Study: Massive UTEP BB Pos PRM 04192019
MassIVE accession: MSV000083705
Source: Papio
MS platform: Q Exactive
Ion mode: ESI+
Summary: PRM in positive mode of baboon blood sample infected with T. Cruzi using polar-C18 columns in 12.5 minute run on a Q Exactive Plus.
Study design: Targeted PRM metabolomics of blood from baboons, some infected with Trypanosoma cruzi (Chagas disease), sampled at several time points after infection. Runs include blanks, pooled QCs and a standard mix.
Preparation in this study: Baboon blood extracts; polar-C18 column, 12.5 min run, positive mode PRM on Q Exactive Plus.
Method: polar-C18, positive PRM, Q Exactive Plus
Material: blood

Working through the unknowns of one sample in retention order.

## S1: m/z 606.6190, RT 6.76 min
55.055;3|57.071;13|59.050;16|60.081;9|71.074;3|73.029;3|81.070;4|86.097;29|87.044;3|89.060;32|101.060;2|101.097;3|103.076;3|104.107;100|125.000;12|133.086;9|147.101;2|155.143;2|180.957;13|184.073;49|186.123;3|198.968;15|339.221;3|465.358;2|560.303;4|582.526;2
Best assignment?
Fragments with one fitting formula: 104.107 C5H14NO+, 89.060 C4H9O2+, 86.097 C5H12N+, 60.081 C3H10N+, 59.050 C3H7O+, 57.071 C4H9+. Possible markers: 104.107 (choline), 89.060 (polyethylene glycol unit).

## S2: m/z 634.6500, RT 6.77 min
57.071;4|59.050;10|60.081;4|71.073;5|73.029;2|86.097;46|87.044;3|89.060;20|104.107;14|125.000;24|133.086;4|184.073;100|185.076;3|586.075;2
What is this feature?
Fragments with one fitting formula: 104.107 C5H14NO+, 89.060 C4H9O2+, 86.097 C5H12N+, 59.050 C3H7O+. Possible markers: 89.060 (polyethylene glycol unit).

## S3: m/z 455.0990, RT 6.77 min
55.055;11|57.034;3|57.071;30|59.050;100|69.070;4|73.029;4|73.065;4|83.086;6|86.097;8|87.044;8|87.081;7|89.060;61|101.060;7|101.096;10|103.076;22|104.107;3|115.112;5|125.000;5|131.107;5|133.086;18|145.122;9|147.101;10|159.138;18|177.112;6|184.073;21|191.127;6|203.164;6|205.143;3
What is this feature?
Fragments with one fitting formula: 89.060 C4H9O2+, 87.044 C4H7O2+, 86.097 C5H12N+, 83.086 C6H11+, 59.050 C3H7O+, 57.071 C4H9+, 55.055 C4H7+. Possible markers: 89.060 (polyethylene glycol unit).

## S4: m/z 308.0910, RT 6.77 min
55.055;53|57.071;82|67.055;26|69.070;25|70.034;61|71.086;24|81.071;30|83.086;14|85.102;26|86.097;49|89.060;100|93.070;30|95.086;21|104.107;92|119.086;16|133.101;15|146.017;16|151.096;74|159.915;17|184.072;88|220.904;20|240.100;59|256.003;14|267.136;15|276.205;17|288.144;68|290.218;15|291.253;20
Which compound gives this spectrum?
Fragments with one fitting formula: 119.086 C9H11+, 104.107 C5H14NO+, 95.086 C7H11+, 93.070 C7H9+, 89.060 C4H9O2+, 86.097 C5H12N+, 85.102 C6H13+, 83.086 C6H11+, 81.071 C6H9+, 71.086 C5H11+, 69.070 C5H9+, 67.055 C5H7+, 57.071 C4H9+, 55.055 C4H7+. Possible markers: 104.107 (choline), 89.060 (polyethylene glycol unit). Tentative formulas, best first: C10H18N3O6S+ (78% of fragment height).

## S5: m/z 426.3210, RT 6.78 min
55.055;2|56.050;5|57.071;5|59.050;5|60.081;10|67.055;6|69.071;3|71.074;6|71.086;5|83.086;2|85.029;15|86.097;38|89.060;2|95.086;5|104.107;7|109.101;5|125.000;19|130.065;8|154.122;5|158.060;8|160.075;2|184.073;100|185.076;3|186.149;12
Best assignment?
Fragments with one fitting formula: 104.107 C5H14NO+, 95.086 C7H11+, 86.097 C5H12N+, 85.029 C4H5O2+, 67.055 C5H7+, 60.081 C3H10N+. Possible markers: 85.029 (the acylcarnitine marker).

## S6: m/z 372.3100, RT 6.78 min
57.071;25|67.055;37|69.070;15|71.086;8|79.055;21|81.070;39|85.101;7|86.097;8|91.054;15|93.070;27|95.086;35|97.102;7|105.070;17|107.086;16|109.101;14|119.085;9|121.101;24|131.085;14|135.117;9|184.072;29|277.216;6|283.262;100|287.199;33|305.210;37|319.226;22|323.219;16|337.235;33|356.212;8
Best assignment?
Tentative composition C21H42NO4+. Estimated probability 0.68.
Peaks:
57.071 C4H9+
67.055 C5H7+
69.070 C5H9+
71.086 C5H11+
79.055 C6H7+
81.070 C6H9+
85.101 C6H13+
86.097 C5H12N+
91.054 C7H7+
93.070 C7H9+
95.086 C7H11+
97.102 C7H13+
105.070 C8H9+
107.086 C8H11+
109.101 C8H13+
119.085 C9H11+
121.101 C9H13+
131.085 C10H11+
135.117 C10H15+
277.216 C18H29O2+ (C3H13NO2 lost)
283.262 C18H35O2+ (C3H7NO2 lost)

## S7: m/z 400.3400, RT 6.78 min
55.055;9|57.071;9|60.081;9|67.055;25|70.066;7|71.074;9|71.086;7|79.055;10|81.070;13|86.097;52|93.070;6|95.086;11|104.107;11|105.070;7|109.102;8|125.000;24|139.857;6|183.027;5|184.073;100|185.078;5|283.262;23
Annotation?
Fragments with one fitting formula: 109.102 C8H13+, 104.107 C5H14NO+, 95.086 C7H11+, 93.070 C7H9+, 86.097 C5H12N+, 81.070 C6H9+, 79.055 C6H7+, 71.086 C5H11+, 70.066 C4H8N+, 67.055 C5H7+, 60.081 C3H10N+, 57.071 C4H9+, 55.055 C4H7+.

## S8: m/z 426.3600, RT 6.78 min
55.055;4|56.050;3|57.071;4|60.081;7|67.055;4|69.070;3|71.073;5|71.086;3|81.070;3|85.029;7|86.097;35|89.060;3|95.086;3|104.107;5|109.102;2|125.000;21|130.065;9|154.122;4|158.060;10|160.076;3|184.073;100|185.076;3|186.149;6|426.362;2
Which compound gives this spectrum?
Fragments with one fitting formula: 104.107 C5H14NO+, 86.097 C5H12N+, 85.029 C4H5O2+, 60.081 C3H10N+.
